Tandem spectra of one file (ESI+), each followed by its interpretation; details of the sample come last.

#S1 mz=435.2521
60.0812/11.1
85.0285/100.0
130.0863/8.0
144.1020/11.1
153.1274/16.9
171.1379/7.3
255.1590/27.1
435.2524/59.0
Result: Ranked ion formulas (unconfirmed): C20H39N2O6S+ 0.57. If right, neutral C20H38N2O6S, [M+H]+. Assuming C20H39N2O6S+: fragments: 255.1590 C14H23O4+, 171.1379 C10H19O2+, 153.1274 C10H17O+, 144.1020 C7H14NO2+, 130.0863 C6H12NO2+, 85.0285 C4H5O2+, 60.0812 C3H10N+. It comes off at 3.3 min.

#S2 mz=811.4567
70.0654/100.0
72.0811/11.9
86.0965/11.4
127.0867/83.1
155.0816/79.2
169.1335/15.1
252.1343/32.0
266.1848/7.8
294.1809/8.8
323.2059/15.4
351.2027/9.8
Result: Best ion formula, uncertain: C37H63N8O12+. Confidence 0.65. It comes off at 3.3 min.
Peak formulas, by exact mass: 70.0654 = C4H8N+; 72.0811 = C4H10N+; 86.0965 = C5H12N+; 127.0867 = C6H11N2O+; 155.0816 = C7H11N2O2+; 169.1335 = C9H17N2O+; 252.1343 = C12H18N3O3+; 294.1809 = C15H24N3O3+; 323.2059 = C15H31O7+

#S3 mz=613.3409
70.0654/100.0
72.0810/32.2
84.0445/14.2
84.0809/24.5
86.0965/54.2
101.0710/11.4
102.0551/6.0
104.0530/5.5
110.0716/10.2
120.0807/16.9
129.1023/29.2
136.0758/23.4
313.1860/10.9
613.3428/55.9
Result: Fragments with one fitting formula: 136.0758 C8H10NO+, 129.1023 C6H13N2O+, 120.0807 C8H10N+, 110.0716 C5H8N3+, 102.0551 C4H8NO2+, 101.0710 C4H9N2O+, 86.0965 C5H12N+, 84.0809 C5H10N+, 84.0445 C4H6NO+, 72.0810 C4H10N+, 70.0654 C4H8N+. It comes off at 3.1 min.

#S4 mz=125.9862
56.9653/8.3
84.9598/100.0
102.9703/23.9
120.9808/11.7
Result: Likely calcium adduct ion: CaC3H4NO2+. Confidence 0.65. It comes off at 2.9 min.

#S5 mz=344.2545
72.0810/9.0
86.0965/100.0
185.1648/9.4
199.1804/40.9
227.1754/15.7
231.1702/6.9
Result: Tentatively Val-Leu-Ile, CCC(C)C(NC(=O)C(CC(C)C)NC(=O)C(N)C(C)C)C(=O)O or a related isomer (C17H33N3O4, [M+H]+). Likely class: Polypeptides. Confidence 0.50. It comes off at 2.9 min.
Peak formulas, by exact mass: 72.0810 = C4H10N+; 86.0965 = C5H12N+; 185.1648 = C10H21N2O+; 199.1804 = C11H23N2O+; 227.1754 = C12H23N2O2+; 231.1702 = C11H23N2O3+

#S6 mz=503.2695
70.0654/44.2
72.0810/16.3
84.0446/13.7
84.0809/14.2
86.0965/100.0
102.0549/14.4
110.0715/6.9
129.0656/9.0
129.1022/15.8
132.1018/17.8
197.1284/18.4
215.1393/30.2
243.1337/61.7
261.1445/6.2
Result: C22H39N4O9+; most likely C22H38N4O9 as [M+H]+. No structure assigned. Confidence 0.73. It comes off at 2.6 min.
Peak formulas, by exact mass: 70.0654 = C4H8N+; 72.0810 = C4H10N+; 84.0446 = C4H6NO+; 84.0809 = C5H10N+; 86.0965 = C5H12N+; 102.0549 = C4H8NO2+; 110.0715 = C5H8N3+; 129.0656 = C5H9N2O2+; 129.1022 = C6H13N2O+; 132.1018 = C6H14NO2+; 197.1284 = C10H17N2O2+; 215.1393 = C10H19N2O3+; 243.1337 = C11H19N2O4+; 261.1445 = C11H21N2O5+
Possible structures for C22H38N4O9 [M+H]+ (probability): 0.13 CC(C)CC(N)C(=O)NC(CCC(=O)O)C(=O)NC(CCC(=O)O)C(=O)NC(CC(C)C)C(=O)O; 0.87 other

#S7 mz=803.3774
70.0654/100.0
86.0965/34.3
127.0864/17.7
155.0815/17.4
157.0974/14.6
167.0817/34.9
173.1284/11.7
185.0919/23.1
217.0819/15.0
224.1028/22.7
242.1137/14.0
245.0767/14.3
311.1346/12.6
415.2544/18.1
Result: C33H55N8O15+; most likely C33H54N8O15 as [M+H]+. No structure assigned. Confidence 0.87. It comes off at 2.6 min.
Peak formulas, by exact mass: 70.0654 = C4H8N+; 86.0965 = C5H12N+; 127.0864 = C6H11N2O+; 155.0815 = C7H11N2O2+; 157.0974 = C7H13N2O2+; 167.0817 = C8H11N2O2+; 173.1284 = C8H17N2O2+; 185.0919 = C8H13N2O3+; 217.0819 = C8H13N2O5+; 224.1028 = C10H14N3O3+; 242.1137 = C10H16N3O4+; 245.0767 = C9H13N2O6+

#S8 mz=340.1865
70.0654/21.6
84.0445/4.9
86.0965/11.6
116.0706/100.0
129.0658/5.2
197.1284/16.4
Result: Tentatively CCC(C)C(NC(=O)C1CCC(=O)N1)C(=O)N1CCCC1C(=O)O or a related isomer (C16H25N3O5, [M+H]+). Confidence 0.60. It comes off at 2.7 min.
Peak formulas, by exact mass: 70.0654 = C4H8N+; 84.0445 = C4H6NO+; 86.0965 = C5H12N+; 116.0706 = C5H10NO2+; 129.0658 = C5H9N2O2+; 197.1284 = C10H17N2O2+
Possible structures for C16H25N3O5 [M+H]+ (probability): 0.60 CCC(C)C(NC(=O)C1CCC(=O)N1)C(=O)N1CCCC1C(=O)O; 0.11 CC(C)CC(NC(=O)C1CCC(=O)N1)C(=O)N1CCCC1C(=O)O; 0.29 other

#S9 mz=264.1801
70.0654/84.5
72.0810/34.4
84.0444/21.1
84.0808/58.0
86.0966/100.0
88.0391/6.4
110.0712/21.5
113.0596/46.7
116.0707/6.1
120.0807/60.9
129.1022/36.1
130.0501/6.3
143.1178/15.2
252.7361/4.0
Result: Best ion formula, uncertain: C12H26NO5+. Confidence 0.62. It comes off at 2.8 min.
Peak formulas, by exact mass: 70.0654 = C4H8N+; 72.0810 = C4H10N+; 84.0444 = C4H6NO+; 84.0808 = C5H10N+; 86.0966 = C5H12N+; 88.0391 = C3H6NO2+; 113.0596 = C6H9O2+; 116.0707 = C5H10NO2+; 120.0807 = C8H10N+; 130.0501 = C5H8NO3+

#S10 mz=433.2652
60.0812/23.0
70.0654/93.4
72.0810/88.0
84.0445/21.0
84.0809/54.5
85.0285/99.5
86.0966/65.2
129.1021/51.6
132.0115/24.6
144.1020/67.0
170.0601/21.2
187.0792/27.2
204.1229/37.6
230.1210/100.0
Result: C19H37N4O7+; most likely C19H36N4O7 as [M+H]+. No structure assigned. Likely class: Carboxylic acids and derivatives. A better scan would help confirm this. Confidence 0.88. It comes off at 2.9 min.
Peak formulas, by exact mass: 60.0812 = C3H10N+; 70.0654 = C4H8N+; 72.0810 = C4H10N+; 84.0445 = C4H6NO+; 84.0809 = C5H10N+; 85.0285 = C4H5O2+; 86.0966 = C5H12N+; 129.1021 = C6H13N2O+; 144.1020 = C7H14NO2+; 170.0601 = C11H8NO+; 204.1229 = C9H18NO4+

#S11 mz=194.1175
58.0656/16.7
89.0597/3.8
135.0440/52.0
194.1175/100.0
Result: Tentatively (4-carboxyphenyl)methyl-trimethylazanium, C[N+](C)(C)Cc1ccc(C(=O)O)cc1 (C11H16NO2, [M]+). Confidence 0.58. It comes off at 2.7 min.
Peak formulas, by exact mass: 58.0656 = C3H8N+; 135.0440 = C8H7O2+ loss of C3H9N; 194.1175 = C11H16NO2+ precursor
Possible structures for C11H16NO2 [M]+ (probability): 0.58 (4-carboxyphenyl)methyl-trimethylazanium, C[N+](C)(C)Cc1ccc(C(=O)O)cc1; 0.06 (3-carboxyphenyl)methyl-trimethylazanium, C[N+](C)(C)Cc1cccc(C(=O)O)c1; 0.36 other

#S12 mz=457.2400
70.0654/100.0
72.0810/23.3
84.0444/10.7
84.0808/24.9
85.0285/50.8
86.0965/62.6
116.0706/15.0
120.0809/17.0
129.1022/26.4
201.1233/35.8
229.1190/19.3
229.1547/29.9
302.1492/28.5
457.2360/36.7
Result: Best ion formula, uncertain: C19H33N6O7+. The call may need more than this one scan. Confidence 0.56. It comes off at 3.1 min.
Peak formulas, by exact mass: 70.0654 = C4H8N+; 72.0810 = C4H10N+; 84.0444 = C4H6NO+; 84.0808 = C5H10N+; 85.0285 = C4H5O2+; 86.0965 = C5H12N+; 116.0706 = C5H10NO2+; 120.0809 = C8H10N+; 129.1022 = C6H13N2O+; 201.1233 = C9H17N2O3+; 229.1547 = C11H21N2O3+; 302.1492 = C16H20N3O3+; 457.2360 = C19H33N6O7+ precursor

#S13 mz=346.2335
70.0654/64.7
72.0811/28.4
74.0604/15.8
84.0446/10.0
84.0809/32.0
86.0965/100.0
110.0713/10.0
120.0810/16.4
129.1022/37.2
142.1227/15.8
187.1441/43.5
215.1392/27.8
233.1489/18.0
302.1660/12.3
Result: Tentatively Thr-Leu-Ile, CCC(C)C(NC(=O)C(CC(C)C)NC(=O)C(N)C(C)O)C(=O)O or a related isomer (C16H31N3O5, [M+H]+). Likely class: Polypeptides. Confidence 0.52. It comes off at 2.8 min.
Peak formulas, by exact mass: 70.0654 = C4H8N+; 72.0811 = C4H10N+; 74.0604 = C3H8NO+; 84.0446 = C4H6NO+; 84.0809 = C5H10N+; 86.0965 = C5H12N+; 110.0713 = C5H8N3+; 120.0810 = C8H10N+; 129.1022 = C6H13N2O+; 142.1227 = C8H16NO+; 187.1441 = C9H19N2O2+; 215.1392 = C10H19N2O3+; 233.1489 = C10H21N2O4+
Possible structures for C16H31N3O5 [M+H]+ (probability): 0.13 Thr-Ile-Ile, CCC(C)C(NC(=O)C(NC(=O)C(N)C(C)O)C(C)CC)C(=O)O; 0.07 Thr-Ile-Leu, CCC(C)C(NC(=O)C(N)C(C)O)C(=O)NC(CC(C)C)C(=O)O; 0.05 Thr-Leu-Ile, CCC(C)C(NC(=O)C(CC(C)C)NC(=O)C(N)C(C)O)C(=O)O; 0.75 other

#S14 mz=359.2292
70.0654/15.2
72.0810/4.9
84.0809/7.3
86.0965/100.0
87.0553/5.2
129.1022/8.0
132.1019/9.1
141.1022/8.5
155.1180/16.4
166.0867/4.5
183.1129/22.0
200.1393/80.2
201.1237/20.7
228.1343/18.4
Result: Tentatively Asn-Leu-Ile, CCC(C)C(NC(=O)C(CC(C)C)NC(=O)C(N)CC(N)=O)C(=O)O or a related isomer (C16H30N4O5, [M+H]+). Likely class: Polypeptides. Confidence 0.52. It comes off at 2.6 min.
Peak formulas, by exact mass: 70.0654 = C4H8N+; 72.0810 = C4H10N+; 84.0809 = C5H10N+; 86.0965 = C5H12N+; 87.0553 = C3H7N2O+; 129.1022 = C6H13N2O+; 132.1019 = C6H14NO2+; 141.1022 = C7H13N2O+; 155.1180 = C8H15N2O+; 166.0867 = C9H12NO2+; 183.1129 = C9H15N2O2+; 200.1393 = C9H18N3O2+; 201.1237 = C9H17N2O3+; 228.1343 = C10H18N3O3+

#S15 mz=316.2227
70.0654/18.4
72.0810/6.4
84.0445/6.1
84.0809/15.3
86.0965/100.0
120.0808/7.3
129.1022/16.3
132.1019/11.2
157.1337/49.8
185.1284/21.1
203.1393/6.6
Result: Tentatively Ala-Leu-Ile, CCC(C)C(NC(=O)C(CC(C)C)NC(=O)C(C)N)C(=O)O or a related isomer (C15H29N3O4, [M+H]+). Confidence 0.51. It comes off at 2.7 min.
Peak formulas, by exact mass: 70.0654 = C4H8N+; 72.0810 = C4H10N+; 84.0445 = C4H6NO+; 84.0809 = C5H10N+; 86.0965 = C5H12N+; 120.0808 = C8H10N+; 129.1022 = C6H13N2O+; 132.1019 = C6H14NO2+; 157.1337 = C8H17N2O+; 185.1284 = C9H17N2O2+; 203.1393 = C9H19N2O3+

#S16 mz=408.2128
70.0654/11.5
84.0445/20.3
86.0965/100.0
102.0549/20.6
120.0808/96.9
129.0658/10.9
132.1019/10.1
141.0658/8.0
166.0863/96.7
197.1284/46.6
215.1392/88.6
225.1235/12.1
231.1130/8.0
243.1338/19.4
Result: Tentatively Glu-Ile-Phe, CCC(C)C(NC(=O)C(N)CCC(=O)O)C(=O)NC(Cc1ccccc1)C(=O)O or a related isomer (C20H29N3O6, [M+H]+). Confidence 0.53. It comes off at 2.9 min.
Peak formulas, by exact mass: 70.0654 = C4H8N+; 84.0445 = C4H6NO+; 86.0965 = C5H12N+; 102.0549 = C4H8NO2+; 120.0808 = C8H10N+; 129.0658 = C5H9N2O2+; 132.1019 = C6H14NO2+; 141.0658 = C6H9N2O2+; 166.0863 = C9H12NO2+; 197.1284 = C10H17N2O2+; 215.1392 = C10H19N2O3+; 225.1235 = C11H17N2O3+; 231.1130 = C13H15N2O2+; 243.1338 = C11H19N2O4+
Possible structures for C20H29N3O6 [M+H]+ (probability): 0.30 Glu-Leu-Phe, CC(C)CC(NC(=O)C(N)CCC(=O)O)C(=O)NC(Cc1ccccc1)C(=O)O; 0.28 Glu-Ile-Phe, CCC(C)C(NC(=O)C(N)CCC(=O)O)C(=O)NC(Cc1ccccc1)C(=O)O; 0.42 other

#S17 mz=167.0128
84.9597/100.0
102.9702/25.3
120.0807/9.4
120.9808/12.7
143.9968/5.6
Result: Likely calcium adduct ion: CaC5H7N2O2+. Confidence 0.86. It comes off at 2.9 min.

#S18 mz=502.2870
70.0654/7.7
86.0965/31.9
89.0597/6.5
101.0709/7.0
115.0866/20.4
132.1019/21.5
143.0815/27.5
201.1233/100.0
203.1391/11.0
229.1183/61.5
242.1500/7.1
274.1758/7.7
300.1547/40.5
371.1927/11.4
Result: C22H40N5O8+; most likely C22H39N5O8 as [M+H]+. No structure assigned. Confidence 0.80. It comes off at 2.8 min.
Peak formulas, by exact mass: 70.0654 = C4H8N+; 86.0965 = C5H12N+; 89.0597 = C4H9O2+; 101.0709 = C4H9N2O+; 115.0866 = C5H11N2O+; 132.1019 = C6H14NO2+; 143.0815 = C6H11N2O2+; 201.1233 = C9H17N2O3+; 203.1391 = C9H19N2O3+; 229.1183 = C10H17N2O4+; 242.1500 = C11H20N3O3+; 274.1758 = C12H24N3O4+; 300.1547 = C13H22N3O5+; 371.1927 = C16H27N4O6+

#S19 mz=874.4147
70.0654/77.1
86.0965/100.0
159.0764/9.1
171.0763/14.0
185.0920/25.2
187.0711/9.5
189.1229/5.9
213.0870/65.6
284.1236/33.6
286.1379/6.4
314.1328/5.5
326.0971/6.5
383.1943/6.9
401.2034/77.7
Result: C36H60N9O16+; most likely C36H59N9O16 as [M+H]+. No structure assigned. Confidence 0.72. It comes off at 2.6 min.
Peak formulas, by exact mass: 70.0654 = C4H8N+; 86.0965 = C5H12N+; 159.0764 = C6H11N2O3+; 171.0763 = C7H11N2O3+; 185.0920 = C8H13N2O3+; 187.0711 = C7H11N2O4+; 189.1229 = C8H17N2O3+; 213.0870 = C9H13N2O4+; 284.1236 = C12H18N3O5+; 314.1328 = C9H16N9O4+; 383.1943 = C18H23N8O2+

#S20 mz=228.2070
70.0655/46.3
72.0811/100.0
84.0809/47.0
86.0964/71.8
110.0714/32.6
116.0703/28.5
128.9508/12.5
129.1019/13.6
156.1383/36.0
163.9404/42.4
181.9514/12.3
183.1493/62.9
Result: Best ion formula, uncertain: C12H26N3O+. A better scan would help confirm this. Confidence 0.90. It comes off at 3.2 min.
Peak formulas, by exact mass: 70.0655 = C4H8N+; 72.0811 = C4H10N+; 84.0809 = C5H10N+; 86.0964 = C5H12N+; 110.0714 = C5H8N3+; 129.1019 = C6H13N2O+ loss of C6H13N; 156.1383 = C9H18NO+ loss of C3H8N2; 183.1493 = C10H19N2O+ loss of C2H7N

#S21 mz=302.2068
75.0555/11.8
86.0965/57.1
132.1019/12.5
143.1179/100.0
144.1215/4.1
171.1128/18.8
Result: Tentatively Gly-Leu-Ile, CCC(C)C(NC(=O)C(CC(C)C)NC(=O)CN)C(=O)O or a related isomer (C14H27N3O4, [M+H]+). Confidence 0.50. It comes off at 2.6 min.
Peak formulas, by exact mass: 75.0555 = C2H7N2O+; 86.0965 = C5H12N+; 132.1019 = C6H14NO2+; 143.1179 = C7H15N2O+; 171.1128 = C8H15N2O2+
Possible structures for C14H27N3O4 [M+H]+ (probability): 0.17 Gly-Ile-Ile, CCC(C)C(NC(=O)C(NC(=O)CN)C(C)CC)C(=O)O; 0.05 Gly-Leu-Ile, CCC(C)C(NC(=O)C(CC(C)C)NC(=O)CN)C(=O)O; 0.04 Gly-Ile-Leu, CCC(C)C(NC(=O)CN)C(=O)NC(CC(C)C)C(=O)O; 0.74 other

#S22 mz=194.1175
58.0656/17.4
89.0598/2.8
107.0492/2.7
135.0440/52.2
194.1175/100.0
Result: Tentatively (4-carboxyphenyl)methyl-trimethylazanium, C[N+](C)(C)Cc1ccc(C(=O)O)cc1 (C11H16NO2, [M]+). Confidence 0.58. It comes off at 3.2 min.
Peak formulas, by exact mass: 58.0656 = C3H8N+; 107.0492 = C7H7O+ loss of C4H9NO; 135.0440 = C8H7O2+ loss of C3H9N; 194.1175 = C11H16NO2+ precursor
Possible structures for C11H16NO2 [M]+ (probability): 0.58 (4-carboxyphenyl)methyl-trimethylazanium, C[N+](C)(C)Cc1ccc(C(=O)O)cc1; 0.06 (3-carboxyphenyl)methyl-trimethylazanium, C[N+](C)(C)Cc1cccc(C(=O)O)c1; 0.36 other

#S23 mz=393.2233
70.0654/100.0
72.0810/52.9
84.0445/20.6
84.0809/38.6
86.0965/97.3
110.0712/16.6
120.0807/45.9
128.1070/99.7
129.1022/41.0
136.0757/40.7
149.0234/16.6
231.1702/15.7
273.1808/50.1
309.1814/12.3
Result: Neutral losses: C6H10O5 to 231.1702. Ranked ion formulas (unconfirmed): C17H33N2O8+ 0.69. Assuming C17H33N2O8+: assigned ions: 309.1814 C16H25N2O4+, 273.1808 C13H25N2O4+, 231.1702 C11H23N2O3+, 149.0234 C8H5O3+, 136.0757 C8H10NO+, 129.1022 C6H13N2O+, 128.1070 C7H14NO+, 120.0807 C8H10N+, 86.0965 C5H12N+, 84.0809 C5H10N+, 84.0445 C4H6NO+, 72.0810 C4H10N+, 70.0654 C4H8N+. It comes off at 2.6 min.

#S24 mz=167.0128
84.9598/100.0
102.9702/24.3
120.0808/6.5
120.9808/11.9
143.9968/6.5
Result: Reads as inorganic or metal-containing ion. Confidence 0.80. It comes off at 3.4 min.

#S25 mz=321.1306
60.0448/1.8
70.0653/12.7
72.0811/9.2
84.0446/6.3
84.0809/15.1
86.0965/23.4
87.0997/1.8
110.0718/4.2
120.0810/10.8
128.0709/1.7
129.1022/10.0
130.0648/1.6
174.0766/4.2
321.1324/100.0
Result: Fragments with one fitting formula: 130.0648 C9H8N+, 129.1022 C6H13N2O+, 128.0709 C6H10NO2+, 120.0810 C8H10N+, 86.0965 C5H12N+, 84.0809 C5H10N+, 84.0446 C4H6NO+, 72.0811 C4H10N+, 70.0653 C4H8N+, 60.0448 C2H6NO+. Ranked ion formulas (unconfirmed): C13H17N6O4+ 0.34. It comes off at 3.1 min.

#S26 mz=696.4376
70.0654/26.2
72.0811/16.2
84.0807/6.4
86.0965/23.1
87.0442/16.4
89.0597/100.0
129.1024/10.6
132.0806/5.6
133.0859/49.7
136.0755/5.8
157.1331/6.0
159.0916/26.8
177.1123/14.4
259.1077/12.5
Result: Best ion formula, uncertain: C30H66NO16+. Confidence 0.67. It comes off at 3.2 min.
Peak formulas, by exact mass: 87.0442 = C4H7O2+; 89.0597 = C4H9O2+; 133.0859 = C6H13O3+; 177.1123 = C8H17O4+

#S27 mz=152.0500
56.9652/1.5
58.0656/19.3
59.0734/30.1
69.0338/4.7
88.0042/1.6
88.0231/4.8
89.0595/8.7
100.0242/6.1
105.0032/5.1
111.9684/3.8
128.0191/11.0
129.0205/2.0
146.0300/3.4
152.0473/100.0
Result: Fragments with one fitting formula: 89.0595 C4H9O2+, 58.0656 C3H8N+. It comes off at 3.1 min.

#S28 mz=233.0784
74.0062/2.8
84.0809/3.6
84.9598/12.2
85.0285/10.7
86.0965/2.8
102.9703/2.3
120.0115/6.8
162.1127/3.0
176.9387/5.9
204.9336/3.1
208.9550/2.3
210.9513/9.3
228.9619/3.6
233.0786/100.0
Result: Reads as inorganic or metal-containing ion. A better scan would help confirm this. Confidence 0.78. It comes off at 3.4 min.

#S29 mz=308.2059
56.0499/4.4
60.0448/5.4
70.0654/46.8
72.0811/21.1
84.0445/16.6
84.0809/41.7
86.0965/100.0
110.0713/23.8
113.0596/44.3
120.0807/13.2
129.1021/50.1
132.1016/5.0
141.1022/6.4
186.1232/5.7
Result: Fragments with one fitting formula: 141.1022 C7H13N2O+, 132.1016 C6H14NO2+, 129.1021 C6H13N2O+, 120.0807 C8H10N+, 110.0713 C5H8N3+, 86.0965 C5H12N+, 84.0809 C5H10N+, 84.0445 C4H6NO+, 72.0811 C4H10N+, 70.0654 C4H8N+, 60.0448 C2H6NO+. It comes off at 3.1 min.

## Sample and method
Species: Homo sapiens
Mass spectrometer: Q Exactive
Preparation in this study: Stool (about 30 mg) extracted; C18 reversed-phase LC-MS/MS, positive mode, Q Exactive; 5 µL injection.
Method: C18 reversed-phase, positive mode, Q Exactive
Material: feces
Clinical group: inflammatory bowel disease
Title: SEED - Hyperbaric
Accession: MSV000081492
